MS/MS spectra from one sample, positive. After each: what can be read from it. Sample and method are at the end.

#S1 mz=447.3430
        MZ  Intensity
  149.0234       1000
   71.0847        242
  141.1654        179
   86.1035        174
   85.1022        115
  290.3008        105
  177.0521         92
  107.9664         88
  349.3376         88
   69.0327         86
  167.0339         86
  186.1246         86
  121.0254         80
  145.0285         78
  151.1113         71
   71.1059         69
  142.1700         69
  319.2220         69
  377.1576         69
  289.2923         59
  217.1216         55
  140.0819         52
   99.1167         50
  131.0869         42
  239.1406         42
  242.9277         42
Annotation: Ion C28H47O4+, likely [M+H]+ of C28H46O4; structure open. Class: Benzene and substituted derivatives. Observed at 15.9 min.
Annotated peaks: 239.1406 = C17H19O+; 217.1216 = C14H17O2+; 167.0339 = C8H7O4+; 151.1113 = C10H15O+; 149.0234 = C8H5O3+; 145.0285 = C9H5O2+; 99.1167 = C7H15+; 71.0847 = C5H11+; 69.0327 = C4H5O+

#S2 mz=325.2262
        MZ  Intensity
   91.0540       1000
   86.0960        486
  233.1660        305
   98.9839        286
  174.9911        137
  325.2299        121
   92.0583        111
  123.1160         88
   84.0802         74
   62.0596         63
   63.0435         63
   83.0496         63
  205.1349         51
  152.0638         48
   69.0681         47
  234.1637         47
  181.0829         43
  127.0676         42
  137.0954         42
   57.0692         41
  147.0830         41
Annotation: Likely Denatonium, CC[N+](CC)(CC(=O)Nc1c(C)cccc1C)Cc1ccccc1 (C21H29N2O, [M]+). Observed at 16.1 min.
Structure candidates for C21H29N2O [M]+, most likely first: Denatonium, CC[N+](CC)(CC(=O)Nc1c(C)cccc1C)Cc1ccccc1 (0.88); none of these (0.12)
Annotated peaks: 325.2299 = C21H29N2O+ precursor; 137.0954 = C9H13O+ (C12H16N2 lost); 123.1160 = C9H15+; 91.0540 = C7H7+ benzyl/tropylium; 86.0960 = C5H12N+; 84.0802 = C5H10N+; 83.0496 = C5H7O+; 62.0596 = C2H8NO+; 57.0692 = C4H9+

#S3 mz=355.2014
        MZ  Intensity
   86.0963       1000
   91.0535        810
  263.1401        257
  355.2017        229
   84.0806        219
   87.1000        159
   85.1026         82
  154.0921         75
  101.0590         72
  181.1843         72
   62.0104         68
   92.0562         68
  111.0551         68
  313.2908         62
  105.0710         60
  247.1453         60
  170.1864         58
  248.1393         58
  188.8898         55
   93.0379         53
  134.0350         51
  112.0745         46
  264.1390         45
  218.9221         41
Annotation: Composition C21H27N2O3+; not identified further. A better scan would help confirm this. Observed at 16.0 min.
Annotated peaks: 355.2017 = C21H27N2O3+ precursor; 264.1390 = C18H18NO+ (C3H9NO2 lost); 263.1401 = C14H19N2O3+ (C7H8 lost); 112.0745 = C6H10NO+; 111.0551 = C5H7N2O+; 101.0590 = C5H9O2+; 91.0535 = C7H7+; 86.0963 = C5H12N+; 84.0806 = C5H10N+

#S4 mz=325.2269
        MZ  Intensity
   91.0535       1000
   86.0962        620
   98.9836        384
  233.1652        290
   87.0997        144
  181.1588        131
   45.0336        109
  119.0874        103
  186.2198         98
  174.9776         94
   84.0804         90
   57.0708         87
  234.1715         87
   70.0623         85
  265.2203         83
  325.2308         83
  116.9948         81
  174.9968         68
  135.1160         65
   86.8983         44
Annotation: Likely Denatonium, CC[N+](CC)(CC(=O)Nc1c(C)cccc1C)Cc1ccccc1 (C21H29N2O, [M]+). Observed at 15.9 min.
Structure candidates for C21H29N2O [M]+, most likely first: Denatonium, CC[N+](CC)(CC(=O)Nc1c(C)cccc1C)Cc1ccccc1 (0.87); none of these (0.13)
Annotated peaks: 233.1652 = C14H21N2O+ (C7H8 lost); 181.1588 = C12H21O+ (C9H8N2 lost); 135.1160 = C10H15+ (C11H14N2O lost); 91.0535 = C7H7+ benzyl/tropylium; 86.0962 = C5H12N+; 84.0804 = C5H10N+; 57.0708 = C4H9+; 45.0336 = C2H5O+

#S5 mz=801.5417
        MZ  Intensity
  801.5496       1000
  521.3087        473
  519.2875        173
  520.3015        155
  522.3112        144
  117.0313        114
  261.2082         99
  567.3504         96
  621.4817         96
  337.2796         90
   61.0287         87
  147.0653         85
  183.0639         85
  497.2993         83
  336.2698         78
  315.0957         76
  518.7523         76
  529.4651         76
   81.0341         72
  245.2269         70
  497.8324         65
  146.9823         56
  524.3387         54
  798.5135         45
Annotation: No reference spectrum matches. No formula scored well. Precursor loses C6H12O6 to 621.4817. Low-mass fragments fit 81.0341 C5H5O+, 61.0287 C2H5O2+. Observed at 16.1 min.

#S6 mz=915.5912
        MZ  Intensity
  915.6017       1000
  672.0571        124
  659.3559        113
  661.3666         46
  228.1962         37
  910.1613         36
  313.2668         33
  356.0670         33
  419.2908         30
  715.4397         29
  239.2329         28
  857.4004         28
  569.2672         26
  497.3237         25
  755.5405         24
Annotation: Tentative composition C49H88O13P+. Observed at 16.0 min.
Annotated peaks: 915.6017 = C49H88O13P+ precursor; 715.4397 = C34H68O13P+; 661.3666 = C33H58O11P+; 659.3559 = C33H56O11P+; 569.2672 = C25H46O12P+

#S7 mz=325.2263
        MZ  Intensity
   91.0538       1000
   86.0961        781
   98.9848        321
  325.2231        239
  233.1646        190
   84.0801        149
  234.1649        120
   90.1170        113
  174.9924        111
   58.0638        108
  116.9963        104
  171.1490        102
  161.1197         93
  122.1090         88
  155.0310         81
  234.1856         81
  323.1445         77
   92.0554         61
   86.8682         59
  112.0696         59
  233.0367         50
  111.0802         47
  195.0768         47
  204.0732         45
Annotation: Likely Denatonium, CC[N+](CC)(CC(=O)Nc1c(C)cccc1C)Cc1ccccc1 (C21H29N2O, [M]+). Observed at 16.1 min.
Structure candidates for C21H29N2O [M]+, most likely first: Denatonium, CC[N+](CC)(CC(=O)Nc1c(C)cccc1C)Cc1ccccc1 (0.87); none of these (0.13)
Annotated peaks: 325.2231 = C21H29N2O+ precursor; 234.1856 = C15H24NO+ (C6H5N lost); 233.1646 = C14H21N2O+ (C7H8 lost); 171.1490 = C9H19N2O+ (C12H10 lost); 111.0802 = C7H11O+; 91.0538 = C7H7+ benzyl/tropylium; 86.0961 = C5H12N+; 84.0801 = C5H10N+; 58.0638 = C3H8N+

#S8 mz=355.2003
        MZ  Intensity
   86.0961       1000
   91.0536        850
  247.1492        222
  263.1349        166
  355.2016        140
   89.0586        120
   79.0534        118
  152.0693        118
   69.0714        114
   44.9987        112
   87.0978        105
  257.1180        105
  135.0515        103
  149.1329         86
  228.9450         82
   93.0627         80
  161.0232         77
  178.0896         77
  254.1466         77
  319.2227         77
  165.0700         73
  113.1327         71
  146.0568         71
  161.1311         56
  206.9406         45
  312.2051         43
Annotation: Tentative composition C21H27N2O3+. A better scan would help confirm this. Observed at 16.0 min.
Annotated peaks: 355.2016 = C21H27N2O3+ precursor; 257.1180 = C16H17O3+ (C5H10N2 lost); 247.1492 = C19H19+ (C2H8N2O3 lost); 165.0700 = C13H9+ (C8H18N2O3 lost); 161.1311 = C12H17+ (C9H10N2O3 lost); 161.0232 = C9H5O3+ (C12H22N2 lost); 152.0693 = C8H10NO2+; 149.1329 = C11H17+; 113.1327 = C8H17+; 91.0536 = C7H7+; 86.0961 = C5H12N+; 79.0534 = C6H7+

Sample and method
Source: Nepenthes x ventrata
Acquired on: Bruker Daltonics maXis series
Study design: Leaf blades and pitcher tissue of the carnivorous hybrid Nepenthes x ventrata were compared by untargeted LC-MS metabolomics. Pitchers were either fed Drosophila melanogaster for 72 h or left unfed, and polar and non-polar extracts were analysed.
Method: diluted 1:10 injection, positive mode
Extract: non-polar (MTBE)
Treatment: fed Drosophila melanogaster
Material: leaf blade
Time: 72 h
Study: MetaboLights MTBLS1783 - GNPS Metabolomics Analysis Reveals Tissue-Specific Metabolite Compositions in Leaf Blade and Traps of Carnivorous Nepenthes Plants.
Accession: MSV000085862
